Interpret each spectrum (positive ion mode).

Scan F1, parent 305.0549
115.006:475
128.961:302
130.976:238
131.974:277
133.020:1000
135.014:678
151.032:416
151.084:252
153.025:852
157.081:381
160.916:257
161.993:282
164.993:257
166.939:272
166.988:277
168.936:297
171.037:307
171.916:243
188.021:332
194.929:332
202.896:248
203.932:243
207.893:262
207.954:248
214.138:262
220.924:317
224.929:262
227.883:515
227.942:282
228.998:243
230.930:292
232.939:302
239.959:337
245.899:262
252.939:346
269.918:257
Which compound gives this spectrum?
Reads as inorganic or metal-containing ion. (p = 0.65). Retention 65 s.

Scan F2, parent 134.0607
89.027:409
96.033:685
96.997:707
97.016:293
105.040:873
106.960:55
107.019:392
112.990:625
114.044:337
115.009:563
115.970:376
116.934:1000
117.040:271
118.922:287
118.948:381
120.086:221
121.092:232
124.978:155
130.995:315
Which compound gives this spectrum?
Ion formula probably C8H8NO+. This ion alone may not settle the call. Much of the strong signal is not assigned to this ion. Retention 61 s.

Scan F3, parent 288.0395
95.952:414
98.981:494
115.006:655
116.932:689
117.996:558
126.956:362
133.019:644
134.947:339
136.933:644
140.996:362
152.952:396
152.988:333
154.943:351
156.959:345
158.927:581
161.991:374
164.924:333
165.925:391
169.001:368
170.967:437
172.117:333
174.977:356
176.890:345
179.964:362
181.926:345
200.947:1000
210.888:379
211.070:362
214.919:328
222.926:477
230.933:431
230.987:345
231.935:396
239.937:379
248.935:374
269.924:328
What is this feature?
Reads as inorganic or metal-containing ion. (p = 0.65). Retention 72 s.

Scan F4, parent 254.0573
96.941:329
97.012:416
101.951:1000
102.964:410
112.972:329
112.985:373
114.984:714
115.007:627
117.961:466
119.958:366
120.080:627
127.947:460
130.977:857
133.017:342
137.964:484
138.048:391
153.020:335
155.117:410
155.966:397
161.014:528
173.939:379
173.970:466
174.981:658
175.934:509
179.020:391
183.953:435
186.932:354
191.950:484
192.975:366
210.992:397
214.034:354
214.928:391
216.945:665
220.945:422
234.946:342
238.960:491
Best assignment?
Reads as inorganic or metal-containing ion. (p = 0.65). Retention 68 s.

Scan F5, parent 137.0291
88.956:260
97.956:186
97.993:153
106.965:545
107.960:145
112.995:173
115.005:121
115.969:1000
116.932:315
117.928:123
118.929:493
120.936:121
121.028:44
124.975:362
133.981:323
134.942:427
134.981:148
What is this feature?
Reads as inorganic or metal-containing ion. (p = 0.65). Retention 78 s.

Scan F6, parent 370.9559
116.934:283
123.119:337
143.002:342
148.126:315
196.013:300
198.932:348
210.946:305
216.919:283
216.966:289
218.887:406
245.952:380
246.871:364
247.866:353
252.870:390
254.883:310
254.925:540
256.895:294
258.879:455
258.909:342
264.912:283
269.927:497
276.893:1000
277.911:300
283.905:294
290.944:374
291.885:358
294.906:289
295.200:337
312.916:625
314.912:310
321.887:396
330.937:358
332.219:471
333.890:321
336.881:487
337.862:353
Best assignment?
Reads as inorganic or metal-containing ion. (p = 0.65). Retention 80 s.

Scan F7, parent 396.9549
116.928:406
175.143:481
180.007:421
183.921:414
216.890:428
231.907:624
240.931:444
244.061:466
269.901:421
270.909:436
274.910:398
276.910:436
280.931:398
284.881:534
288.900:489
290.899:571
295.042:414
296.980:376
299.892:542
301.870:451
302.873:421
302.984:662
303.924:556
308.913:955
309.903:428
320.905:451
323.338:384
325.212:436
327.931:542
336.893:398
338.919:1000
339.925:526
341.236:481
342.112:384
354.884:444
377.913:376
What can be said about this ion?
Reads as inorganic or metal-containing ion. (p = 0.65). Retention 85 s.

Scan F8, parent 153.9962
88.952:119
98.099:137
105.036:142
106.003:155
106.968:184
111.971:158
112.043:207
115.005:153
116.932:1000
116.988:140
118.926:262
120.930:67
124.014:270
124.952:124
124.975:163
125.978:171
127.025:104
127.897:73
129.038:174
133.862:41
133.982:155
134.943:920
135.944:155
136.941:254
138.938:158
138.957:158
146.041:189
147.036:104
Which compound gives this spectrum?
Reads as inorganic or metal-containing ion. (p = 0.65). Retention 76 s.

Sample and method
Sample origin: Homo sapiens
Instrument: maXis
Preparation in this study: Mucus samples analysed by UPLC-MS/MS on a maXis QTOF instrument.
Material: sinus mucus
Data set: CF sinusitis samples
